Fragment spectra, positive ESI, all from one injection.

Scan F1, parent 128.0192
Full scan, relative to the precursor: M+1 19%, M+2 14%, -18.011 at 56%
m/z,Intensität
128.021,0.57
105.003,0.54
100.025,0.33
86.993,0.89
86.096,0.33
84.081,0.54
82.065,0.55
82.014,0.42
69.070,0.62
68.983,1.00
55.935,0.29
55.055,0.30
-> Reads as magnesium adduct ion (MgC3H6NO3+). Observed at 0.9 min. CE 40.

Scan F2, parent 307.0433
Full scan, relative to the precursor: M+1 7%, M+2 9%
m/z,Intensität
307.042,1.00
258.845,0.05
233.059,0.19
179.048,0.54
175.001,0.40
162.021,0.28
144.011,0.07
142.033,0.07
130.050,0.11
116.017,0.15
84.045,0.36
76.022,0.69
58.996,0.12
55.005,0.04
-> Precursor loses C5H8O4 to 175.001. Small ions: 130.050 C5H8NO3+, 84.045 C4H6NO+. Observed at 0.9 min. CE 40.

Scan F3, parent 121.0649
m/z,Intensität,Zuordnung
121.065,1.00,C8H9O+ precursor
105.069,0.09,
104.059,0.10,
103.055,0.35,C8H7+ (loss of H2O)
98.023,0.10,
95.048,0.10,C6H7O+ (loss of C2H2)
93.071,0.35,C7H9+ (loss of CO)
91.054,0.29,C7H7+ (loss of CH2O)
77.039,0.12,C6H5+ (loss of C2H4O)
76.022,0.21,
65.039,0.17,C5H5+ (loss of C3H4O)
58.995,0.11,
-> The ion is C8H9O+. This scan alone may not settle the call. The spectrum may be mixed. Observed at 0.9 min. CE 40.

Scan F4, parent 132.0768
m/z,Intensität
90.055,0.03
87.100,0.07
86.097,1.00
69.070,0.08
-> Tentative composition C4H10N3O2+. This spectrum alone may not be enough to confirm it. Some main peaks are unassigned, so the spectrum may be mixed. The spectrum may be mixed. Observed at 0.9 min. CE 40.

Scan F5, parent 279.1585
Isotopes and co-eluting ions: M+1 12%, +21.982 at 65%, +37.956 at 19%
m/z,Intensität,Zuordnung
221.018,0.13,
213.812,0.03,
180.904,0.04,
150.026,0.03,
149.023,1.00,C8H5O3+
121.028,0.02,
104.107,0.09,
86.097,0.04,
70.066,0.03,
57.071,0.08,C4H9+
-> Tentatively Dibutyl phthalate, CCCCOC(=O)c1ccccc1C(=O)OCCCC or a related isomer (C16H22O4, [M+H]+). This spectrum alone may not be enough to confirm it. Observed at 0.9 min. CE 40.
Ranked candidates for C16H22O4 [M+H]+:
- Dibutyl phthalate, CCCCOC(=O)c1ccccc1C(=O)OCCCC 0.55
- Diisobutyl phthalate, CC(C)COC(=O)c1ccccc1C(=O)OCC(C)C 0.05
- something else 0.40

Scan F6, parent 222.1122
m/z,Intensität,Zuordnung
222.112,1.00,C12H16NO3+ precursor
209.012,0.21,
205.021,0.10,
178.122,0.35,
177.025,0.10,
174.986,0.06,
163.039,0.11,C9H7O3+ (loss of C3H9N)
162.956,0.26,
156.976,0.16,
149.023,0.11,C8H5O3+ (loss of C4H11N)
135.044,0.32,C8H7O2+ (loss of C4H9NO)
128.119,0.06,
119.049,0.45,C8H7O+
118.042,0.14,C8H6O+•
107.050,0.10,C7H7O+
91.054,0.30,C7H7+
86.097,0.23,C5H12N+
58.066,0.45,C3H8N+
-> The ion is C12H16NO3+. This scan alone may not settle the call. The spectrum may be mixed. Observed at 1.0 min. CE 40.
Ranked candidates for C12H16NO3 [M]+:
- C[N+](C)(C)CC(=O)c1ccc(C(=O)O)cc1 (in silico) 0.13
- something else 0.87

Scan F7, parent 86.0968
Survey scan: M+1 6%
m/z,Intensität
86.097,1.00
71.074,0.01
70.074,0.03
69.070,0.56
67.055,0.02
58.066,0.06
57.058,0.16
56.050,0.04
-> Precursor loses NH3 to 69.070, C2H4 to 58.066. Small ions: 69.070 C5H9+, 56.050 C3H6N+. Observed at 1.0 min. CE 40.

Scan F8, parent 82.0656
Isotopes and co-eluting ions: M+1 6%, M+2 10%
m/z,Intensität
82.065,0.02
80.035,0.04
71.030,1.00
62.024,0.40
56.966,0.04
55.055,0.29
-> Precursor loses HCN to 55.055. Small ions: 55.055 C4H7+. Observed at 1.0 min. CE 40.

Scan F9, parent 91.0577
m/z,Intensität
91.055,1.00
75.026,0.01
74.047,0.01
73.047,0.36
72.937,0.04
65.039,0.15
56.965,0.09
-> Reads as siloxane background ion. The spectrum may be mixed. Observed at 1.0 min. CE 40.

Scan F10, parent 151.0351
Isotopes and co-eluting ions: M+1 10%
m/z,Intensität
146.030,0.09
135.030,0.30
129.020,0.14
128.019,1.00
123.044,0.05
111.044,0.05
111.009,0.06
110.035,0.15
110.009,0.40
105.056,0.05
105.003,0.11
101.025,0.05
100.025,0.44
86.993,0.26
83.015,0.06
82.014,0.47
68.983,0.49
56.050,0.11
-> Reads as magnesium adduct ion (MgC5H7N2O2+). This scan alone may not settle the call. Observed at 1.0 min. CE 40.

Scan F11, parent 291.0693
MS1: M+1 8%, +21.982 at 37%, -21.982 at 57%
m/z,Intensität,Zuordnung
291.067,0.23,C10H12N4NaO5+ precursor
272.987,0.04,
257.125,0.02,
160.030,0.04,
159.073,0.03,
159.027,1.00,C5H4N4NaO+
72.081,0.03,
-> [M+Na]+ of C10H12N4O5, probably Inosine, O=c1nc[nH]c2c1ncn2C1OC(CO)C(O)C1O. Observed at 1.0 min. CE 40.
Ranked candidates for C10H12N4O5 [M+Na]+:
- Inosine, O=c1nc[nH]c2c1ncn2C1OC(CO)C(O)C1O 0.74
- something else 0.26

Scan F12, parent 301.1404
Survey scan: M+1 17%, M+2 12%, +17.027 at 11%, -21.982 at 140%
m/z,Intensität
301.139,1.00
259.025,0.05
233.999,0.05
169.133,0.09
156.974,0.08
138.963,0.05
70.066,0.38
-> Small ions: 169.133 C9H17N2O+, 70.066 C4H8N+. Observed at 1.0 min. CE 40.

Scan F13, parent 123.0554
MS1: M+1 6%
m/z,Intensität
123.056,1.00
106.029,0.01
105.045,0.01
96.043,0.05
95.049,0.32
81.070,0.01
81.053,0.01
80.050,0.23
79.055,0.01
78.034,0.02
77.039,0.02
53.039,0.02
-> The ion is C6H7N2O+. Observed at 1.0 min. CE 40.

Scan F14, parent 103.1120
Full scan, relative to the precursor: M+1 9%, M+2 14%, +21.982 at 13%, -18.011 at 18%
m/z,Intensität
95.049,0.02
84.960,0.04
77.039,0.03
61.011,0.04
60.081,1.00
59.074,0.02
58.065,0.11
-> Small ions: 60.081 C3H10N+, 58.065 C3H8N+. Observed at 1.0 min. CE 40.

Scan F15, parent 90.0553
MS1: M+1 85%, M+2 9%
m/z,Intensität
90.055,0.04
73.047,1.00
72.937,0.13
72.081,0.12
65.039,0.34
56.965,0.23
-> Reads as siloxane background ion. Observed at 1.0 min. CE 40.

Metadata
Source: Homo sapiens
MS platform: Thermo Orbitrap Exploris 120
Preparation in this study: 10 uL whole blood extracted with 90 uL cold 5:3:2 methanol:acetonitrile:water, vortexed, centrifuged; positive mode dried and resuspended in 0.1% formic acid. C18 reversed phase LC, Orbitrap full MS 65-975 m/z, 120,000 resolution.
Method: positive ion mode, C18
Material: whole blood
Run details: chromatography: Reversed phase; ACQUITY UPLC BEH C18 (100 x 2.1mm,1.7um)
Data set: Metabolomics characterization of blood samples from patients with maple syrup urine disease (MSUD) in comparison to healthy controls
